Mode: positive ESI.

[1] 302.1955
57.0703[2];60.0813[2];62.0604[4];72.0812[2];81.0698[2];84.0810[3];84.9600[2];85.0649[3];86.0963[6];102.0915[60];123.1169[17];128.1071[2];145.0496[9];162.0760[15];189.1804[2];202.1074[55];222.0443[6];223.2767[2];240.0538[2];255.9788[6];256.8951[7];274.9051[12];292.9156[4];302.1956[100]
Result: Tentatively CC1(C)CC(O)CC(C)(C)N1CCOC(=O)CCC(=O)O (C15H27NO5, [M+H]+). Observed at 0.5 min.
Candidates for C15H27NO5 [M+H]+, with the chance of each: CC1(C)CC(O)CC(C)(C)N1CCOC(=O)CCC(=O)O, p=0.57 | CC1(C)CC(OC(=O)CCC(=O)O)CC(C)(C)N1CCO, p=0.05 | something else, p=0.38
Fragment ions: 302.1956: precursor | 202.1074: C9H16NO4+ | 162.0760: C6H12NO4+ | 145.0496: C6H9O4+ | 123.1169: C9H15+ | 102.0915: C5H12NO+ | 86.0963: C5H12N+ | 85.0649: C5H9O+ | 84.0810: C5H10N+ | 62.0604: C2H8NO+

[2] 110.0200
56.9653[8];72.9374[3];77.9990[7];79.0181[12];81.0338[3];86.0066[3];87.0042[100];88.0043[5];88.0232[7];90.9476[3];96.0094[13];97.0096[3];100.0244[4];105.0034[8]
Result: Reads as magnesium adduct ion (MgC2H4N3O+). A better scan would help confirm this. Observed at 0.5 min.

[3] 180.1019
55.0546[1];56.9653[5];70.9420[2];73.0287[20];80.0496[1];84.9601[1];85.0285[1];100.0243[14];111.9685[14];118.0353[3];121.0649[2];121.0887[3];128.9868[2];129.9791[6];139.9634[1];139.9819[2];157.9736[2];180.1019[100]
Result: Tentative composition C10H14NO2+. Observed at 0.5 min.

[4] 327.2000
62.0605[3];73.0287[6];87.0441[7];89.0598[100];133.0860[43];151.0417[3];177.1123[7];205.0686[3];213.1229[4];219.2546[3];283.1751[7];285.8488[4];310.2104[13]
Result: [M+H]+ of C14H30O8, probably heptaethylene glycol, OCCOCCOCCOCCOCCOCCOCCO. Observed at 0.5 min.
Candidates for C14H30O8 [M+H]+, with the chance of each: heptaethylene glycol, OCCOCCOCCOCCOCCOCCOCCO, p=0.73 | something else, p=0.27
Fragment ions: 283.1751: C12H27O7+ loss of C2H4O | 177.1123: C8H17O4+ (piece *CCOCCOCCOCCO) | 133.0860: C6H13O3+ (piece *CCOCCOCCO) | 89.0598: C4H9O2+ (piece *CCOCCO) | 87.0441: C4H7O2+ | 73.0287: C3H5O2+

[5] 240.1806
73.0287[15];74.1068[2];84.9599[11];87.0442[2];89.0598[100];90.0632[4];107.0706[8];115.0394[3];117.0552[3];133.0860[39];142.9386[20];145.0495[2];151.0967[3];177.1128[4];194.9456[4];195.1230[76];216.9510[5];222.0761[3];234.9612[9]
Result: Tentatively 3,6,9,12-Tetraoxatetradecan-1-ol, CCOCCOCCOCCOCCO (C10H22O5, [M+NH4]+). Observed at 0.5 min.
Candidates for C10H22O5 [M+NH4]+, with the chance of each: 3,6,9,12-Tetraoxatetradecan-1-ol, CCOCCOCCOCCOCCO, p=0.52 | something else, p=0.48
Fragment ions: 195.1230: C8H19O5+ loss of C2H7N | 177.1128: C8H17O4+ loss of C2H9NO | 107.0706: C4H11O3+ | 89.0598: C4H9O2+ | 73.0287: C3H5O2+

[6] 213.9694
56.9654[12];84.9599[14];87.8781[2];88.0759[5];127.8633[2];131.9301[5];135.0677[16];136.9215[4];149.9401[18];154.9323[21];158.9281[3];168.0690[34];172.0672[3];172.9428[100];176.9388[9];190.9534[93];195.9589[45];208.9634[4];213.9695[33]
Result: Likely inorganic or metal-containing ion. Observed at 0.6 min.

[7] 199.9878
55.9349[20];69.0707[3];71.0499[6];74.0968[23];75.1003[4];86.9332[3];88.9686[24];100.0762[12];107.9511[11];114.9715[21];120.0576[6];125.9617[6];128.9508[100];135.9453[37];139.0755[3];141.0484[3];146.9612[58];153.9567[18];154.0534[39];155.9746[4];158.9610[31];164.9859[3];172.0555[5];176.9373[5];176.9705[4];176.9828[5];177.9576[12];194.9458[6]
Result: Likely inorganic or metal-containing ion. Observed at 0.6 min.

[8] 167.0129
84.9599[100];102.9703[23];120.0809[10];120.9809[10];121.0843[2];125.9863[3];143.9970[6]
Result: Likely inorganic or metal-containing ion. Observed at 0.6 min.

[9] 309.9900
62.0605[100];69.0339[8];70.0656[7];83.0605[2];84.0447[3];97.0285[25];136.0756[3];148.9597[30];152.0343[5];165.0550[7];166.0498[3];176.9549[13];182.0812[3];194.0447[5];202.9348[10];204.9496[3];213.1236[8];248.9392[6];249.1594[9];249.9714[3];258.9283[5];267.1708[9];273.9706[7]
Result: Low-mass fragments fit 70.0656 C4H8N+, 69.0339 C4H5O+, 62.0605 C2H8NO+. No confident formula. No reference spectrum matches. Observed at 0.6 min.

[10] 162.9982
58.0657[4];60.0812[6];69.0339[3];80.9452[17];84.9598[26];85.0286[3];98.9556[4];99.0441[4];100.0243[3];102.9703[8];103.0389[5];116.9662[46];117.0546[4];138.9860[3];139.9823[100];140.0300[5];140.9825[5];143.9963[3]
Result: Likely inorganic or metal-containing ion. A better scan would help confirm this. Observed at 0.6 min.

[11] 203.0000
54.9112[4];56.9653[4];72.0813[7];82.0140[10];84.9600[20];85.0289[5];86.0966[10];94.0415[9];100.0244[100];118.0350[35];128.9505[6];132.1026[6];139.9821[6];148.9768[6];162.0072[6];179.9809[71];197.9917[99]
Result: Low-mass fragments fit 85.0289 C4H5O2+. No confident formula. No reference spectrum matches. Observed at 0.6 min.

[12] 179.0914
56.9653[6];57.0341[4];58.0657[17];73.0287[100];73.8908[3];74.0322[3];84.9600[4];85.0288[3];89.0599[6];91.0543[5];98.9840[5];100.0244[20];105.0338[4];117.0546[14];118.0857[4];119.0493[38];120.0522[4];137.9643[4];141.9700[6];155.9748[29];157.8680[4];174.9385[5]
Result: Likely formula C7H14O5 ([M+H]+, ion C7H15O5+). A better scan would help confirm this. Observed at 0.6 min.
Fragment ions: 117.0546: C5H9O3+ loss of C2H6O2 | 89.0599: C4H9O2+ loss of C3H6O3 | 73.0287: C3H5O2+

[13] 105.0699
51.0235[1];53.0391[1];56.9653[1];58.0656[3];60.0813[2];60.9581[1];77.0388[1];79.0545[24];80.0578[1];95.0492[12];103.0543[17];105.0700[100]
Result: Ion formula C8H9+; adduct and structure open. Observed at 0.6 min.

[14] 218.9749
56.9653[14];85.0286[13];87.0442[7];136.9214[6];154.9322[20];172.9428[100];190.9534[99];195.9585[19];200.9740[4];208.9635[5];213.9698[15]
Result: Likely inorganic or metal-containing ion. Observed at 0.6 min.

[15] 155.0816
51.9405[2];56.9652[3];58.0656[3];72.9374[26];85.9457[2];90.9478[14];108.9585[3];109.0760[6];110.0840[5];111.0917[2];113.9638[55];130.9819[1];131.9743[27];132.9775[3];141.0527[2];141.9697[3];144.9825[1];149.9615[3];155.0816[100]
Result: Likely inorganic or metal-containing ion. Observed at 0.6 min.

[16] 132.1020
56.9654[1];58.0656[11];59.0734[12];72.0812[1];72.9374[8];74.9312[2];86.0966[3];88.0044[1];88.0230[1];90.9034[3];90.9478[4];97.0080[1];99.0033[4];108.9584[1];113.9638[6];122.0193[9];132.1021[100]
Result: Ion formula C6H14NO2+; adduct and structure open. Observed at 0.6 min.

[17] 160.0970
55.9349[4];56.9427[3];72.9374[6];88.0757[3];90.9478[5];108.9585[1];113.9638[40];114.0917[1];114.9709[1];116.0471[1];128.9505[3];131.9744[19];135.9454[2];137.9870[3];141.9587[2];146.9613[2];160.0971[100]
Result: Ion formula C7H14NO3+; adduct and structure open. A better scan would help confirm this. Observed at 0.7 min.

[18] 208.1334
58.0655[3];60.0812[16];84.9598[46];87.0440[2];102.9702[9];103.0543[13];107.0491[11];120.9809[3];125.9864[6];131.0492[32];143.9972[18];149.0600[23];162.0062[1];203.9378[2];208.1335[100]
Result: Ion formula C12H18NO2+; adduct and structure open. Observed at 0.7 min.
Fragment ions: 208.1335: precursor | 149.0600: C9H9O2+ loss of C3H9N | 131.0492: C9H7O+ loss of C3H11NO | 107.0491: C7H7O+ | 103.0543: C8H7+ | 87.0440: C4H7O2+ | 60.0812: C3H10N+ | 58.0655: C3H8N+

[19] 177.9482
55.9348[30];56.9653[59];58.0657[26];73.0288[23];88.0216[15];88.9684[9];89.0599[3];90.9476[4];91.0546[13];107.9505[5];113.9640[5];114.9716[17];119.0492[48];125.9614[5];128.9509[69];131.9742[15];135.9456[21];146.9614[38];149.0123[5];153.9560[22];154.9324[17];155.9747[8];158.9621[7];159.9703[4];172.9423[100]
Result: Likely inorganic or metal-containing ion. Observed at 0.7 min.

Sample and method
Source given for the study: environmental samples
MS platform: Q Exactive
Preparation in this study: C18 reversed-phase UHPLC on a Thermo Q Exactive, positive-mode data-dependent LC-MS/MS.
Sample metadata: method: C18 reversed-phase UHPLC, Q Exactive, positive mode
Dataset: EMP 500 Metabolomics
Keywords: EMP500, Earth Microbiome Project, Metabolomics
